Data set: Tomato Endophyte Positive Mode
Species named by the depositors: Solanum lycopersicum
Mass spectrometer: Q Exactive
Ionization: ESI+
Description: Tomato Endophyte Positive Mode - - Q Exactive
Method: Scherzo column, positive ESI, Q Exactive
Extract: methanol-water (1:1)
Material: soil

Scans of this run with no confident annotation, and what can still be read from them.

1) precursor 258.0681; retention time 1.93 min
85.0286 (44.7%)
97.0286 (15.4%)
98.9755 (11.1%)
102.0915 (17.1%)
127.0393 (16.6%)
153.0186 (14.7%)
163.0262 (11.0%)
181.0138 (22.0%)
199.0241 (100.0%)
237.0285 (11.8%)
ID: No confident formula. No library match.

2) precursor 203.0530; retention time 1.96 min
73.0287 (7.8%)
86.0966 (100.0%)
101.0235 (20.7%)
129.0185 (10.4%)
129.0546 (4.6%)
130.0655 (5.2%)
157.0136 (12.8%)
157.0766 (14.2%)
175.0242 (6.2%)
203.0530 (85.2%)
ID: Low-mass fragments fit 157.0766 C10H9N2+, 157.0136 C6H5O5+, 130.0655 C9H8N+, 129.0185 C5H5O4+, 73.0287 C3H5O2+. No confident formula. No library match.

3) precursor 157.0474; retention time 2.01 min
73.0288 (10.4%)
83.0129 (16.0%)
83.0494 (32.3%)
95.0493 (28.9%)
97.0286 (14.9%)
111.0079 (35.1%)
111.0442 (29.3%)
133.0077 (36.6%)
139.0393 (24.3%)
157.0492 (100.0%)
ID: Low-mass fragments fit 111.0079 C5H3O3+, 83.0129 C4H3O2+, 73.0288 C3H5O2+. No confident formula. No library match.

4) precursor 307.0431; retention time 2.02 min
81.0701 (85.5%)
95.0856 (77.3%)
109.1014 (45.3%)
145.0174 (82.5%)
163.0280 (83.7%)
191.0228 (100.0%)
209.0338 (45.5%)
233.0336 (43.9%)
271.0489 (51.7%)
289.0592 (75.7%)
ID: Low-mass fragments fit 95.0856 C7H11+, 81.0701 C6H9+. No confident formula. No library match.

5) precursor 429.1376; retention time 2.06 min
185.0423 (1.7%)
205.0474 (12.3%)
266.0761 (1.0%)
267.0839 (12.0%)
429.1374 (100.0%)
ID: [M+Na]+ of C17H26O11; a weak lead is COc1cc(C(O)C(O)CO)cc(OC)c1OC1OC(CO)C(O)C(O)C1O or something close to it. Class: Organooxygen compounds. Estimated probability 0.69.
Chance of each structure for C17H26O11 [M+Na]+: COc1cc(C(O)C(O)CO)cc(OC)c1OC1OC(CO)C(O)C(O)C1O, p=0.69 | none of these, p=0.31
Peaks: 185.0423 C6H10NaO5+ | 205.0474 C9H10NaO4+ | 267.0839 C11H16NaO6+ (loss of C6H10O5) | 429.1374 C17H26NaO11+ precursor

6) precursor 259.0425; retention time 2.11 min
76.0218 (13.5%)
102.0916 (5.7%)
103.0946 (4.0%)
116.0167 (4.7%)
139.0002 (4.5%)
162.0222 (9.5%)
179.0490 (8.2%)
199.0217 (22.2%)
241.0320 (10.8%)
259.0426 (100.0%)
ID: Ion formula probably C8H12NaO8+. This scan alone may not settle the call.

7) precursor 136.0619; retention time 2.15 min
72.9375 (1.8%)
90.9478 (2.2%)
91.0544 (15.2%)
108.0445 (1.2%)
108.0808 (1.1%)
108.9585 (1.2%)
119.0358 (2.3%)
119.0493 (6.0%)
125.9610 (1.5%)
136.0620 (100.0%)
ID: Ion formula C5H6N5+; adduct and structure open.

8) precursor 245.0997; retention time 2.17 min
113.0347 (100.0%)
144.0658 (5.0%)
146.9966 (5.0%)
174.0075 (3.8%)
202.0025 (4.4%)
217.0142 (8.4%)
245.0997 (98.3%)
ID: Low-mass fragments fit 113.0347 C4H5N2O2+. Ranked ion formulas (unconfirmed): C7H13N6O4+, score 0.19. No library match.

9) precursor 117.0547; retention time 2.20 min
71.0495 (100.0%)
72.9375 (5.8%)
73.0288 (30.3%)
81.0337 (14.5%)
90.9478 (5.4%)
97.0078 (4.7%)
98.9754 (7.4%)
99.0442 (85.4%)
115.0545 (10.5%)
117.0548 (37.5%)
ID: C5H9O3+; most likely C5H8O3 as [M+H]+. No structure assigned. Estimated probability 0.73.
Peaks: 71.0495 C4H7O+ (loss of CH2O2) | 73.0288 C3H5O2+ (loss of C2H4O) | 81.0337 C5H5O+ (loss of 2 H2O) | 99.0442 C5H7O2+ (loss of H2O) | 117.0548 C5H9O3+ precursor

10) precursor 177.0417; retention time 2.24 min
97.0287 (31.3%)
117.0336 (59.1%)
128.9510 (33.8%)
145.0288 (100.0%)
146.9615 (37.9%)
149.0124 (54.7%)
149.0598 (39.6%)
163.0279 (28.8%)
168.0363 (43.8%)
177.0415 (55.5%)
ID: Likely calcium adduct ion: CaC3H11N3O3+. Estimated probability 0.53.

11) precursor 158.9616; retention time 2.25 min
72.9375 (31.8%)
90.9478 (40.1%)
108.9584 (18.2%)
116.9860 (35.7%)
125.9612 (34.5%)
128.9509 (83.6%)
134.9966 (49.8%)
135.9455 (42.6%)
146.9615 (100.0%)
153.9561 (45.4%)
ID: Reads as inorganic or metal-containing ion. Estimated probability 0.80.

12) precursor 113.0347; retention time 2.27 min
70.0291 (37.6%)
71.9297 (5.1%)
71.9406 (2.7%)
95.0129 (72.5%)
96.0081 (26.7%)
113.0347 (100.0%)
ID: Ion formula C4H5N2O2+; adduct and structure open.

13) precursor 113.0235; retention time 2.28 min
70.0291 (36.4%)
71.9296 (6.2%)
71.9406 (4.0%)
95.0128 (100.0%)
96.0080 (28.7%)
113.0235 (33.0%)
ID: [M+H]+ of C5H4O3; a weak lead is 2-Furoic acid, O=C(O)c1ccco1 or something close to it. Class: Furans. Estimated probability 0.52.
Chance of each structure for C5H4O3 [M+H]+: 2-Furoic acid, O=C(O)c1ccco1, p=0.41 | 3-Furoic acid, O=C(O)c1ccoc1, p=0.03 | none of these, p=0.56
Peaks: 95.0128 C5H3O2+ (loss of H2O) | 113.0235 C5H5O3+ precursor

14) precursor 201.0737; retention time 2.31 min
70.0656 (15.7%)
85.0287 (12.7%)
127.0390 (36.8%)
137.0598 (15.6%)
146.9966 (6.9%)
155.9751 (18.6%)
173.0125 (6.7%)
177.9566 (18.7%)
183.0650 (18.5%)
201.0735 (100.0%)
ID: Reads as inorganic or metal-containing ion. This scan alone may not settle the call. Estimated probability 0.78.

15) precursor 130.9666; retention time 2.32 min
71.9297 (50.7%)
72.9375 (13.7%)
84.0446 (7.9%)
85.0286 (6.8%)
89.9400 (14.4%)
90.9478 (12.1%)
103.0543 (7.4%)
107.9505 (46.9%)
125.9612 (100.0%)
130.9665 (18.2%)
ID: Reads as inorganic or metal-containing ion. Estimated probability 0.80.
